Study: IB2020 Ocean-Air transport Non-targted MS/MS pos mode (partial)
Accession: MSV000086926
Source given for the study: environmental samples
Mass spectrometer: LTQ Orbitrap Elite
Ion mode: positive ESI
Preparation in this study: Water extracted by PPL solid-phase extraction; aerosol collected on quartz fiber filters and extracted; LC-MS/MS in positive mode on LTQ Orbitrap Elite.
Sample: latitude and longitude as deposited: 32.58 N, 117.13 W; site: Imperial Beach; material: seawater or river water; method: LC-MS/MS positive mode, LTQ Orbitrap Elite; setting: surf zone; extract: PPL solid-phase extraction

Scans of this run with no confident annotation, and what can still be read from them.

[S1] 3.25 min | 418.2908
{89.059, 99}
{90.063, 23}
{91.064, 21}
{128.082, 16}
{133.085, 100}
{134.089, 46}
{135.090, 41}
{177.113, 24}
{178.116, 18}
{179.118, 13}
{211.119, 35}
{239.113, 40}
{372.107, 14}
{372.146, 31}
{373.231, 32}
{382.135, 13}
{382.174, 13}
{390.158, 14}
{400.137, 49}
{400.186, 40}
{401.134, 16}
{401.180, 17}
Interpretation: Low-mass fragments fit 133.085 C6H13O3+, 128.082 C5H10N3O+, 89.059 C4H9O2+.

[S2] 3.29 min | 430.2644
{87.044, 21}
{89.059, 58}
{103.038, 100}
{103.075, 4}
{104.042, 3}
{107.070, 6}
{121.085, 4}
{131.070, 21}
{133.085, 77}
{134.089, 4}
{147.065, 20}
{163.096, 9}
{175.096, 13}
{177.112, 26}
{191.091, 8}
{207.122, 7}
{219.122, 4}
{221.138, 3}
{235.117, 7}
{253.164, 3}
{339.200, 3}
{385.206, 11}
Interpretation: Main product ions: 133.085 C6H13O3+, 103.038 C4H7O3+, 89.059 C4H9O2+. Tentatively CCOC(=O)COCCOCCOCCOCCOCCOCCOCCO (C18H36O10, [M+NH4]+). Likely class: Carboxylic acids and derivatives. Estimated probability 0.69.
Ranked candidates for C18H36O10 [M+NH4]+: CCOC(=O)COCCOCCOCCOCCOCCOCCOCCO (69%) | COC(=O)CCOCCOCCOCCOCCOCCOCCOCCO (5%) | something else (26%)

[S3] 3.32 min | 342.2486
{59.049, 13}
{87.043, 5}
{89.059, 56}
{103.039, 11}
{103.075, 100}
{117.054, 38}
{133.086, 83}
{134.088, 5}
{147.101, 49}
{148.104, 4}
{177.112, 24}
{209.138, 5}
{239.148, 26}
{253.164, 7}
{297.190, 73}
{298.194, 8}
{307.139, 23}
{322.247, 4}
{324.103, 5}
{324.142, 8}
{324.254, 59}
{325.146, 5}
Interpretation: Main product ions: 297.190 C13H29O7+, 133.086 C6H13O3+, 103.075 C5H11O2+, 89.059 C4H9O2+. Likely formula C15H32O7 ([M+NH4]+, ion C15H36NO7+). Estimated probability 0.79.

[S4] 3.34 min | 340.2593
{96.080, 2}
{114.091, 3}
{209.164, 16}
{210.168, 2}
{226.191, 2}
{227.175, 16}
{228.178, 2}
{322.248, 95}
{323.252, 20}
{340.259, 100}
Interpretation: Main product ions: 322.248 C18H32N3O2+, 227.175 C12H23N2O2+, 209.164 C12H21N2O+. [M+H]+ of C18H33N3O3, probably O=C1CCCCCNC(=O)CCCCCNC(=O)CCCCCN1. Likely class: Lactams. Estimated probability 0.75.
Ranked candidates for C18H33N3O3 [M+H]+: O=C1CCCCCNC(=O)CCCCCNC(=O)CCCCCN1 (75%) | something else (25%)

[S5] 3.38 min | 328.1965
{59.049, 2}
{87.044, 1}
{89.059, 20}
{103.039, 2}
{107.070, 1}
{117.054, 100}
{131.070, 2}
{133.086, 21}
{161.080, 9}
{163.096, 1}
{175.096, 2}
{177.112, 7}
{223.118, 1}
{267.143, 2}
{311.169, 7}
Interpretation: Peaks explained: 133.086 C6H13O3+, 117.054 C5H9O3+. [M+NH4]+ of C13H26O8, probably COC(=O)COCCOCCOCCOCCOCCO. Likely class: Carboxylic acids and derivatives. Estimated probability 0.73.
Ranked candidates for C13H26O8 [M+NH4]+: COC(=O)COCCOCCOCCOCCOCCO (73%) | something else (27%)

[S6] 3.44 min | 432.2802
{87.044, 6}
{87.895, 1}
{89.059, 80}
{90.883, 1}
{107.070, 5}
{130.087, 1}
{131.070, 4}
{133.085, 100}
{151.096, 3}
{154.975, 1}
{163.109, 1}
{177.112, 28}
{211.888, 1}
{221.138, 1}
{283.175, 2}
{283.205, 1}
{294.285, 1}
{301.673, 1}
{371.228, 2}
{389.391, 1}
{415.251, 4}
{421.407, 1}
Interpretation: Fragments: 177.112 C8H17O4+, 133.085 C6H13O3+, 131.070 C6H11O3+, 107.070 C4H11O3+, 89.059 C4H9O2+, 87.044 C4H7O2+. [M+NH4]+ of C18H38O10, probably Nonaethylene glycol, OCCOCCOCCOCCOCCOCCOCCOCCOCCO. Likely class: Organooxygen compounds. Estimated probability 0.87.
Ranked candidates for C18H38O10 [M+NH4]+: Nonaethylene glycol, OCCOCCOCCOCCOCCOCCOCCOCCOCCO (87%) | something else (13%)

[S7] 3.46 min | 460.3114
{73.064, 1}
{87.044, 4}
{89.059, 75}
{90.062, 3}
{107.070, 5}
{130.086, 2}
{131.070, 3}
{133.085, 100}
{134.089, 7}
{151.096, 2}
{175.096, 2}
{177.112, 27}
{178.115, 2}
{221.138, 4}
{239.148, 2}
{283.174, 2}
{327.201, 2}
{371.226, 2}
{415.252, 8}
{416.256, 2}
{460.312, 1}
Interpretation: Main product ions: 415.252 C18H39O10+, 177.112 C8H17O4+, 133.085 C6H13O3+, 89.059 C4H9O2+. Tentatively PEG-10EO, CCOCCOCCOCCOCCOCCOCCOCCOCCOCCO (C20H42O10, [M+NH4]+). Likely class: Organooxygen compounds. Estimated probability 0.55.
Ranked candidates for C20H42O10 [M+NH4]+: PEG-10EO, CCOCCOCCOCCOCCOCCOCCOCCOCCOCCO (55%) | something else (45%)

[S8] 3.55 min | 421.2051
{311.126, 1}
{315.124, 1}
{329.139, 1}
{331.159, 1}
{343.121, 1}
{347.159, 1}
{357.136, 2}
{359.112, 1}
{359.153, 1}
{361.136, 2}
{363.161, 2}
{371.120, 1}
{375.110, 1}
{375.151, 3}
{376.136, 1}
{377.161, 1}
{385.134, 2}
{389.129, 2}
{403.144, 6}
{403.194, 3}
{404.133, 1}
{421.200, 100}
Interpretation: Reads as metal adduct ion. Estimated probability 0.53.

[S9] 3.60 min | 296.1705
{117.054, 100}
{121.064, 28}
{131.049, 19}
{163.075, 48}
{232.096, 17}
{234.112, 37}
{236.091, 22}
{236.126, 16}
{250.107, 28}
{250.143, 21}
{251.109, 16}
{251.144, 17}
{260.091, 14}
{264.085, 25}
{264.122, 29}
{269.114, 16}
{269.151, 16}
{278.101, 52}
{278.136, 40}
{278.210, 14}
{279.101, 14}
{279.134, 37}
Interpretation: Low-mass fragments fit 117.054 C5H9O3+.

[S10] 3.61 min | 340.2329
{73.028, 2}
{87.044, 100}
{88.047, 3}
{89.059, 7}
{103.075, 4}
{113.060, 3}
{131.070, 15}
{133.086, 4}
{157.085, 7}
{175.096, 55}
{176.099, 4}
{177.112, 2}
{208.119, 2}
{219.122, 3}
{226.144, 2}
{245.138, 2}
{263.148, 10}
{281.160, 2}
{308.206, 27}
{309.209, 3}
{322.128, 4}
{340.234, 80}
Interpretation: Candidate ion formulas, none certain: C15H34NO7+, score 0.69. Assuming C15H34NO7+: main product ions: 308.206 C14H30NO6+, 263.148 C12H23O6+, 175.096 C8H15O4+, 157.085 C8H13O3+, 131.070 C6H11O3+, 87.044 C4H7O2+. Neutral losses: CH4O to 308.206.

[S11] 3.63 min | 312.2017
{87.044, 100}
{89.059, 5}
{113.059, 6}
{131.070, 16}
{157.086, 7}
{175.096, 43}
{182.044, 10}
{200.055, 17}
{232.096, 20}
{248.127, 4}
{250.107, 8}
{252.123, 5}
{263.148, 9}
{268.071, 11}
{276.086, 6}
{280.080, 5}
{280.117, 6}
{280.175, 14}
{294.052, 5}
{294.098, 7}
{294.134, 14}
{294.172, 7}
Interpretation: Likely formula C13H26O7 ([M+NH4]+, ion C13H30NO7+). A better scan would help confirm this. Estimated probability 0.89.

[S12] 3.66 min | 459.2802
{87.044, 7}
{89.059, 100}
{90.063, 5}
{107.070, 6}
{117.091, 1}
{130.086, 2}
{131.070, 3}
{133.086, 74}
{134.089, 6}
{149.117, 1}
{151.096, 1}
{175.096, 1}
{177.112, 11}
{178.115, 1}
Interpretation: Assigned ions: 177.112 C8H17O4+, 133.086 C6H13O3+, 89.059 C4H9O2+. Tentatively decaethylene glycol, OCCOCCOCCOCCOCCOCCOCCOCCOCCOCCO (C20H42O11, [M+H]+). Likely class: Organooxygen compounds. Estimated probability 0.70.
Ranked candidates for C20H42O11 [M+H]+: decaethylene glycol, OCCOCCOCCOCCOCCOCCOCCOCCOCCOCCO (70%) | something else (30%)

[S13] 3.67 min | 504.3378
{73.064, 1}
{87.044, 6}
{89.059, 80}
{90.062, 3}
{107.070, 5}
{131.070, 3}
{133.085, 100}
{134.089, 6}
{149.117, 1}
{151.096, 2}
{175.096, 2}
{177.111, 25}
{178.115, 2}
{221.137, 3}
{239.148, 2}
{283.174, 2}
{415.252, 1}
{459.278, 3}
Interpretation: Tentatively CCOCCOCCOCCOCCOCCOCCOCCOCCOCCOCCO (C22H46O11, [M+NH4]+). Likely class: Organooxygen compounds. Estimated probability 0.64.
Ranked candidates for C22H46O11 [M+NH4]+: CCOCCOCCOCCOCCOCCOCCOCCOCCOCCOCCO (64%) | OCCOCCOCCOCCOCCCCOCCOCCOCCOCCOCCO (3%) | something else (33%)

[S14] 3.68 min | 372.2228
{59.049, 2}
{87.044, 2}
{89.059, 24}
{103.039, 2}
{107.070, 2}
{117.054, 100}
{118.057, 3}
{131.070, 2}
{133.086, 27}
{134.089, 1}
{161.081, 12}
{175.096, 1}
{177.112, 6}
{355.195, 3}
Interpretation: Fragment formulas: 177.112 C8H17O4+, 161.081 C7H13O4+, 133.086 C6H13O3+, 117.054 C5H9O3+, 89.059 C4H9O2+. [M+NH4]+ of C15H30O9, probably COC(=O)COCCOCCOCCOCCOCCOCCO. Likely class: Carboxylic acids and derivatives. Estimated probability 0.73.
Ranked candidates for C15H30O9 [M+NH4]+: COC(=O)COCCOCCOCCOCCOCCOCCO (73%) | O=C(O)CCOCCOCCOCCOCCOCCOCCO (5%) | something else (22%)

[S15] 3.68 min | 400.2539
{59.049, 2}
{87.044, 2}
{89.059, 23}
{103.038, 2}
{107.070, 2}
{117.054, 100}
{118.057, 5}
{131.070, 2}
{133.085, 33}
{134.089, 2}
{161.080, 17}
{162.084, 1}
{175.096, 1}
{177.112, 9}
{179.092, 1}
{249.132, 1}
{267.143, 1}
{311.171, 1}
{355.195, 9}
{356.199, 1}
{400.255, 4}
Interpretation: Assigned ions: 133.085 C6H13O3+, 117.054 C5H9O3+. Likely formula C17H34O9 ([M+NH4]+, ion C17H38NO9+). Likely class: Carboxylic acids and derivatives. Estimated probability 0.87.
Ranked candidates for C17H34O9 [M+NH4]+: CCOCCOCCOCCOCCOCCOCCOCC(=O)OC (50%) | CCOC(=O)CCOCCOCCOCCOCCOCCOCCO (14%) | something else (36%)

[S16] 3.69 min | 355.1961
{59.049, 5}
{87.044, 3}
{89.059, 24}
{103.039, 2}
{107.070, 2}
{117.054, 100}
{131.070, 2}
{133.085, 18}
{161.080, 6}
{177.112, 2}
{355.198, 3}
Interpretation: Fragments: 161.080 C7H13O4+, 133.085 C6H13O3+, 117.054 C5H9O3+, 89.059 C4H9O2+. Tentatively COC(=O)COCCOCCOCCOCCOCCOCCO (C15H30O9, [M+H]+). Likely class: Carboxylic acids and derivatives. Estimated probability 0.62.
Ranked candidates for C15H30O9 [M+H]+: COC(=O)COCCOCCOCCOCCOCCOCCO (62%) | something else (38%)

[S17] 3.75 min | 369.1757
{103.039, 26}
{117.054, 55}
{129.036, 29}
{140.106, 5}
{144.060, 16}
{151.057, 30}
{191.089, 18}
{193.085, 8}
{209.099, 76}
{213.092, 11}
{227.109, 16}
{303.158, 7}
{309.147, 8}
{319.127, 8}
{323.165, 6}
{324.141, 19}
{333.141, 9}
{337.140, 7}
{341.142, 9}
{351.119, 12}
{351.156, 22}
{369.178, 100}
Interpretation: Ion formula C15H29O10+; adduct and structure open. A better scan would help confirm this.

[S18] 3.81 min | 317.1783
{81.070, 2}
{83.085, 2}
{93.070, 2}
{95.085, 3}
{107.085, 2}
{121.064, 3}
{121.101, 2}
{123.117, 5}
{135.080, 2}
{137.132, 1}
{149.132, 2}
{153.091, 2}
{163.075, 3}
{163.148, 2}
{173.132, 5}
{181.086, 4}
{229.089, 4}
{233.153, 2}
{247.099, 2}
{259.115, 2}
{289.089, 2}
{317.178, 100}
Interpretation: Best ion formula, uncertain: C16H29O4S+. This ion alone may not settle the call. Estimated probability 0.65.

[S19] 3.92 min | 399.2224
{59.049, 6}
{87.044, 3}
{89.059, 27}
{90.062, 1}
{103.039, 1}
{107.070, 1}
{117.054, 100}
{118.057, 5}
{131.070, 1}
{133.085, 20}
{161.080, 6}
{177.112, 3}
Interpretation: Fragment formulas: 161.080 C7H13O4+, 133.085 C6H13O3+, 117.054 C5H9O3+, 89.059 C4H9O2+. Tentatively COC(=O)COCCOCCOCCOCCOCCOCCOCCO (C17H34O10, [M+H]+). Likely class: Carboxylic acids and derivatives. Estimated probability 0.60.
Ranked candidates for C17H34O10 [M+H]+: COC(=O)COCCOCCOCCOCCOCCOCCOCCO (60%) | O=C(O)CCOCCOCCOCCOCCOCCOCCOCCO (5%) | something else (35%)

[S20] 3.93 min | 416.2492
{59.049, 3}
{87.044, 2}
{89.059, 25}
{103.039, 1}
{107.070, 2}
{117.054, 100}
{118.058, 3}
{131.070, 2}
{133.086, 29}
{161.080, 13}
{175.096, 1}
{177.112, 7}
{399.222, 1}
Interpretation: Peaks explained: 133.086 C6H13O3+, 117.054 C5H9O3+, 89.059 C4H9O2+. [M+NH4]+ of C17H34O10, probably COC(=O)COCCOCCOCCOCCOCCOCCOCCO. Likely class: Carboxylic acids and derivatives. Estimated probability 0.70.
Ranked candidates for C17H34O10 [M+NH4]+: COC(=O)COCCOCCOCCOCCOCCOCCOCCO (70%) | O=C(O)CCOCCOCCOCCOCCOCCOCCOCCO (4%) | something else (26%)

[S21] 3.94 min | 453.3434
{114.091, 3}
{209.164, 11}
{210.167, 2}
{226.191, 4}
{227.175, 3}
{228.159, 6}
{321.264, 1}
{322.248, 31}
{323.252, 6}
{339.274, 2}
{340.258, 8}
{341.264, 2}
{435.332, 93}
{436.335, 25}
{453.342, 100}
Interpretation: Fragments: 435.332 C24H43N4O3+, 322.248 C18H32N3O2+. Tentatively O=C1CCCCCNC(=O)CCCCCNC(=O)CCCCCNC(=O)CCCCCN1 (C24H44N4O4, [M+H]+). Likely class: Lactams. Estimated probability 0.65.
Ranked candidates for C24H44N4O4 [M+H]+: O=C1CCCCCNC(=O)CCCCCNC(=O)CCCCCNC(=O)CCCCCN1 (65%) | something else (35%)

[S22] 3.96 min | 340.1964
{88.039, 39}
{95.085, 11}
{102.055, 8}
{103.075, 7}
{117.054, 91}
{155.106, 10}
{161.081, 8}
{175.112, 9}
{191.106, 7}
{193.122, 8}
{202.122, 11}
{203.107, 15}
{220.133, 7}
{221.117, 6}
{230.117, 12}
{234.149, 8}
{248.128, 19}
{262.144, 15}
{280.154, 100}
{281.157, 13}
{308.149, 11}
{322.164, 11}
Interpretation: Best ion formula, uncertain: C14H30NO8+. A better scan would help confirm this.
